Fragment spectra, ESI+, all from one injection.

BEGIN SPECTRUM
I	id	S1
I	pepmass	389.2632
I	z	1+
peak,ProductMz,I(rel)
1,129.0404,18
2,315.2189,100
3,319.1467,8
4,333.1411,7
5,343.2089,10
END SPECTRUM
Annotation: Tentative formulas, best first: C19H37N2O6+ (score 0.14, explains 79%). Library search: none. Retention time: 18.2 min.

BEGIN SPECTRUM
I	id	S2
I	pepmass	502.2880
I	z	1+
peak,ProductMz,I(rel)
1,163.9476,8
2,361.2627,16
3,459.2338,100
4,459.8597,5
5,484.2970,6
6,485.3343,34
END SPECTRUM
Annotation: Likely formula C23H46NO7P ([M+Na]+, ion C23H46NNaO7P+). This scan alone may not settle the call. Retention time: 18.2 min.

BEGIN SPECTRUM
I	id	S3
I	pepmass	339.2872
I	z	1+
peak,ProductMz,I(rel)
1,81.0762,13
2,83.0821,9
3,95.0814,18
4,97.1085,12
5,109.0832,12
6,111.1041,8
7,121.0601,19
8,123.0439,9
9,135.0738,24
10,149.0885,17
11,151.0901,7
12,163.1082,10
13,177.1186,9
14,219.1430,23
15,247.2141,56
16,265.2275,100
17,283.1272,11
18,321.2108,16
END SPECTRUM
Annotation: Best ion formula, uncertain: C21H39O3+. This scan alone may not settle the call. Some main peaks are unassigned, so the spectrum may be mixed. Retention time: 18.2 min.

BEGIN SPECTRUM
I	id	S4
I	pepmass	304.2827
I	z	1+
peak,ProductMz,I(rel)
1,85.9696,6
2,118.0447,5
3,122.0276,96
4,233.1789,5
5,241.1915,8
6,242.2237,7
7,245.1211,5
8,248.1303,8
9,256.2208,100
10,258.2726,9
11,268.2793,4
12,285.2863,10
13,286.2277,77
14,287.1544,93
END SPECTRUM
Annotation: Best ion formula, uncertain: C17H38NO3+. This scan alone may not settle the call. Some main peaks are unassigned, so the spectrum may be mixed. Retention time: 18.3 min.

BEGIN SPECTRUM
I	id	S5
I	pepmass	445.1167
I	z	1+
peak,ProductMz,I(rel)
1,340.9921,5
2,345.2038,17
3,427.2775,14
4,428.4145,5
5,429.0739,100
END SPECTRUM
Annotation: Reads as siloxane background ion. This scan alone may not settle the call. Retention time: 18.4 min.

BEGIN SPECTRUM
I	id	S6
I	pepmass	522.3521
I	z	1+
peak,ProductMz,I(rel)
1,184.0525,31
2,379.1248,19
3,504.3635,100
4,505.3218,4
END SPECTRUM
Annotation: Composition C26H53NO7P+; not identified further. This scan alone may not settle the call. Some main peaks are unassigned, so the spectrum may be mixed. Retention time: 18.4 min.

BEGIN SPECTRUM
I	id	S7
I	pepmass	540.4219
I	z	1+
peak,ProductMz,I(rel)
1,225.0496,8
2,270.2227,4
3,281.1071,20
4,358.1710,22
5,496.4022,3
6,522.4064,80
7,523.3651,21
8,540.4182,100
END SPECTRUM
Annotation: Best ion formula, uncertain: C31H58NO6+. This scan alone may not settle the call. Retention time: 18.5 min.

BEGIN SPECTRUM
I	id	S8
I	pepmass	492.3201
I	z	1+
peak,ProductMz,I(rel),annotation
1,419.3155,5,
2,435.2899,5,
3,436.2256,28,
4,447.2844,5,
5,474.2729,17,
6,475.2994,100,C28H44O4P+ (NH3 lost)
7,483.4041,4,
END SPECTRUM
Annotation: Best ion formula, uncertain: C28H47NO4P+. Another ion of the same compound would help confirm this. Retention time: 18.5 min.

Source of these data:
Organism: Homo sapiens
Instrument: LTQ Orbitrap Velos
Preparation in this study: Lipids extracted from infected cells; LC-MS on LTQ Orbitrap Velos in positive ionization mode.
This injection: dose: MOI 5; method: lipidomics, positive ionization, LTQ Orbitrap Velos; time: 60 h post-infection; strain: 2B4; material: cells; treatment: icSARS-CoV infection
Dataset: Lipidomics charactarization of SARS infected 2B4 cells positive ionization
